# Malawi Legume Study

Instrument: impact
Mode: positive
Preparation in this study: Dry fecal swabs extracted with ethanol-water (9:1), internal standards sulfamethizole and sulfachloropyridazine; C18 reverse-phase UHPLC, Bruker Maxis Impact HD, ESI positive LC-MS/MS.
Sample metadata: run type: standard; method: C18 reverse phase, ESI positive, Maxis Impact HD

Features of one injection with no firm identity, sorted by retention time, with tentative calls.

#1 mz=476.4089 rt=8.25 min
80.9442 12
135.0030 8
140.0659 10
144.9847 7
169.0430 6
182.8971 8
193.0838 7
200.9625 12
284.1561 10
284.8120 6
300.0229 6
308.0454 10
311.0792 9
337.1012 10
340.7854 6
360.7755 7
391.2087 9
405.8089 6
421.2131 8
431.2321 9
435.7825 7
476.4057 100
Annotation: Tentative composition C28H55NNaO3+. Another ion of the same compound would help confirm this.

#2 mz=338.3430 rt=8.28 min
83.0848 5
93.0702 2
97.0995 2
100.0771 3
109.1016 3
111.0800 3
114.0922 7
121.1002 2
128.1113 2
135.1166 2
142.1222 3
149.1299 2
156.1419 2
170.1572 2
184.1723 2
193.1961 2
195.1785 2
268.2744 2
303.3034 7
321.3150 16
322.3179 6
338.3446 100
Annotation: Likely the lipid FA 22:1 amide (C22H43NO, [M+H]+). Confidence 0.74.

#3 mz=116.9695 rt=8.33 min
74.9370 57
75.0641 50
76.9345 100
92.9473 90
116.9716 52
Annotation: Reads as inorganic or metal-containing ion. Confidence 0.80.

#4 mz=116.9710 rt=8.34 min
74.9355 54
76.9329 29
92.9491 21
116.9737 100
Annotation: Reads as inorganic or metal-containing ion. Confidence 0.80.

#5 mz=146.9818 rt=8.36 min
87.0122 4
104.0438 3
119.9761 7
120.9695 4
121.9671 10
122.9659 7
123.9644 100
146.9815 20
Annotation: Reads as inorganic or metal-containing ion. Confidence 0.80.

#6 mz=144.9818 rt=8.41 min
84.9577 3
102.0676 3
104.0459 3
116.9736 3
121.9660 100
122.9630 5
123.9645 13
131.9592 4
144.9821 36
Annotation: Reads as inorganic or metal-containing ion. Confidence 0.80.

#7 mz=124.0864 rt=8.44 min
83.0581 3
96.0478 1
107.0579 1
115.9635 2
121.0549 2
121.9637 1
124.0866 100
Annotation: Ion formula C6H10N3+; adduct and structure open. A better scan would help confirm this.

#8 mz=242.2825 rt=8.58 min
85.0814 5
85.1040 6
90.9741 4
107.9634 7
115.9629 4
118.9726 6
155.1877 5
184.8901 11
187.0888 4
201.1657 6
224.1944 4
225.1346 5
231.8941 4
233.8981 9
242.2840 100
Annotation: Tentative composition C16H36N+. A better scan would help confirm this.

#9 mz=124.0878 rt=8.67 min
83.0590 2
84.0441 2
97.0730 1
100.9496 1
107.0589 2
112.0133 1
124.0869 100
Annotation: Tentative composition C6H10N3+. A better scan would help confirm this.

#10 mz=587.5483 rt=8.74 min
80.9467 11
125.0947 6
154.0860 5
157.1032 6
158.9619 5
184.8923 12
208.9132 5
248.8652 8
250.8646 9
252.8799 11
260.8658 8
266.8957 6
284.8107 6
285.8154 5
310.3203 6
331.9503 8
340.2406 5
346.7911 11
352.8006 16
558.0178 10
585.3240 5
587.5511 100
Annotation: Tentative composition C36H72N2NaO2+. Another ion of the same compound would help confirm this.

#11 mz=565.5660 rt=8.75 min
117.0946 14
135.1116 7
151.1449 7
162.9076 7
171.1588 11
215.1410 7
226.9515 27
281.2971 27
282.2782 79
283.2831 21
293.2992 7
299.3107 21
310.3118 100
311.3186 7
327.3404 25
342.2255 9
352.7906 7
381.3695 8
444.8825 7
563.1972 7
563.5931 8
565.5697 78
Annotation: Fragments: 310.3118 C20H40NO+, 282.2782 C18H36NO+. Tentative composition C36H73N2O2+. Confidence 0.58.
Chance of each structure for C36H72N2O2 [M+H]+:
  N-[2-(hexadecanoylamino)ethyl]octadecanamide, CCCCCCCCCCCCCCCCCC(=O)NCCNC(=O)CCCCCCCCCCCCCCC 39%
  N-[4-(hexadecanoylamino)butyl]hexadecanamide, CCCCCCCCCCCCCCCC(=O)NCCCCNC(=O)CCCCCCCCCCCCCCC 6%
  other 55%

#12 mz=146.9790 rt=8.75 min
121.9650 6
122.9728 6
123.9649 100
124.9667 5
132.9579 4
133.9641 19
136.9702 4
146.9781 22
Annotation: Reads as inorganic or metal-containing ion. Confidence 0.80.

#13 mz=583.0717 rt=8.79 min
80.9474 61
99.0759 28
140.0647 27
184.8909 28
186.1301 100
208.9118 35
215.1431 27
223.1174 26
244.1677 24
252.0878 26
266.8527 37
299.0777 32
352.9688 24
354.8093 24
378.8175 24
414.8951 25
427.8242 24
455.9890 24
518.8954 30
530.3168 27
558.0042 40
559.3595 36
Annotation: Reads as inorganic or metal-containing ion. A better scan would help confirm this. Confidence 0.60.

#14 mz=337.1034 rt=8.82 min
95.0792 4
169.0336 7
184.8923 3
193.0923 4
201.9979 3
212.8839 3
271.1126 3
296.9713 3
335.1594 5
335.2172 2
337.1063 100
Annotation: Tentative composition C18H18NaO5+. A better scan would help confirm this.

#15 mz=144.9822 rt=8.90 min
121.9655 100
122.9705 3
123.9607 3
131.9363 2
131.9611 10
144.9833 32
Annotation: Reads as inorganic or metal-containing ion. Confidence 0.80.
